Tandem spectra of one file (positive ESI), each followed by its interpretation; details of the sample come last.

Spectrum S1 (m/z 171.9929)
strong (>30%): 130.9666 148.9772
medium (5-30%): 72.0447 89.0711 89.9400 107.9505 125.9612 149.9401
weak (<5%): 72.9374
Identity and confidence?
Likely inorganic or metal-containing ion. Estimated probability 0.80. tR 0.1 min.

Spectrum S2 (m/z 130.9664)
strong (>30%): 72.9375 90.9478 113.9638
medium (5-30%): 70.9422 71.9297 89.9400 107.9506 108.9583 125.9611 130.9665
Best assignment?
Likely inorganic or metal-containing ion. Estimated probability 0.80. tR 0.1 min.

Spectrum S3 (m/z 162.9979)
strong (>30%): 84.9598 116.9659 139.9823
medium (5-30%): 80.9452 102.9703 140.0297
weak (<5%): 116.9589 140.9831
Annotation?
Likely inorganic or metal-containing ion. This scan alone may not settle the call. Estimated probability 0.78. tR 0.1 min.

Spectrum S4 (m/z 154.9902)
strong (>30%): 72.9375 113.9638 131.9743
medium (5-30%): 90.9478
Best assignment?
Likely inorganic or metal-containing ion. Estimated probability 0.80. tR 0.1 min.

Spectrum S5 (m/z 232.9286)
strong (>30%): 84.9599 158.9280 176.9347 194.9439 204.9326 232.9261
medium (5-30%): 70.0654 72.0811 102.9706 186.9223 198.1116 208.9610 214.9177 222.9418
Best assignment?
Likely inorganic or metal-containing ion. Estimated probability 0.80. tR 0.2 min.

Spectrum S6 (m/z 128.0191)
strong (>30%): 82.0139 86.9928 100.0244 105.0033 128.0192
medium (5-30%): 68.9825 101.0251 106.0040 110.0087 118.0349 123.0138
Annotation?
Reads as magnesium adduct ion (MgC3H6NO3+). Estimated probability 0.73. tR 0.2 min.

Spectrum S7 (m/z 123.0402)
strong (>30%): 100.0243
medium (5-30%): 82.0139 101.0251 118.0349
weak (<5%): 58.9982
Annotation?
Reads as magnesium adduct ion (MgC4H7N2O+). Estimated probability 0.89. tR 0.2 min.

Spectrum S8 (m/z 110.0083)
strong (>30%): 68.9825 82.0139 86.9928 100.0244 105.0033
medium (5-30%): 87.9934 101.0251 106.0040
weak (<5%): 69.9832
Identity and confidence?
Reads as magnesium adduct ion (MgC3H4NO2+). Estimated probability 0.96. tR 0.2 min.

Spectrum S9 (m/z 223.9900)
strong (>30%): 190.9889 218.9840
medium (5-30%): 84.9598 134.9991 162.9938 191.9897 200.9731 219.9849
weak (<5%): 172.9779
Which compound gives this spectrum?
Likely metal adduct ion. Estimated probability 0.58. tR 0.2 min.

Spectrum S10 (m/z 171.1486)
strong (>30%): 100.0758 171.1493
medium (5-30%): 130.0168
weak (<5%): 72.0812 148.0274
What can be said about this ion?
Ion formula C9H19N2O+; adduct and structure open. This scan alone may not settle the call. Estimated probability 0.98. tR 0.2 min.
Peak formulas, by exact mass: 72.0812 = C4H10N+ (loss of C5H9NO) | 100.0758 = C5H10NO+ (loss of C4H9N) | 171.1493 = C9H19N2O+ precursor

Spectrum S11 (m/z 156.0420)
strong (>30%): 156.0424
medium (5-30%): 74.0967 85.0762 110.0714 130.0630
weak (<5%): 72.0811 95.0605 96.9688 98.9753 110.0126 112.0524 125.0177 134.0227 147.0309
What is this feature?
Likely inorganic or metal-containing ion. This scan alone may not settle the call. Estimated probability 0.78. tR 0.2 min.

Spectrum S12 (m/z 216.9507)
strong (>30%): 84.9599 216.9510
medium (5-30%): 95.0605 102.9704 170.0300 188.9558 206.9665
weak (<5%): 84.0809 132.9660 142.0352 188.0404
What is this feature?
Likely inorganic or metal-containing ion. This scan alone may not settle the call. Estimated probability 0.78. tR 0.2 min.

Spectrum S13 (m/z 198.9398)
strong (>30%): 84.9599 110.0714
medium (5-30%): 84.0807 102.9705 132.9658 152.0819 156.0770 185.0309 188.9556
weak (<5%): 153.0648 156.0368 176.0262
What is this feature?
Reads as calcium adduct ion (CaCH3O9+). Estimated probability 0.62. tR 0.2 min.

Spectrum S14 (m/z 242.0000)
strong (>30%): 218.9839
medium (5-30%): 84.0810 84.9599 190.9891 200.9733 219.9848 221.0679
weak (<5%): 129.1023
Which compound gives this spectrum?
Likely inorganic or metal-containing ion. Estimated probability 0.80. tR 0.2 min.

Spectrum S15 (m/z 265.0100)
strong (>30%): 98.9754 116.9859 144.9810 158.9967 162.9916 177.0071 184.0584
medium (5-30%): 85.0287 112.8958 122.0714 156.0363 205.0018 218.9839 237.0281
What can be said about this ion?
Likely inorganic or metal-containing ion. This scan alone may not settle the call. Estimated probability 0.78. tR 0.2 min.

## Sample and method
Sample origin: Rattus norvegicus
MS platform: Q Exactive
Preparation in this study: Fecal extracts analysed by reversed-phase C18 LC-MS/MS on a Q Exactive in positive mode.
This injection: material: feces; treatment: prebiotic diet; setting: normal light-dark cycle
Data set: ONR Primary - Rat - fecal
Tags: ONR, Stool, metabolomics, sleep, GNPS
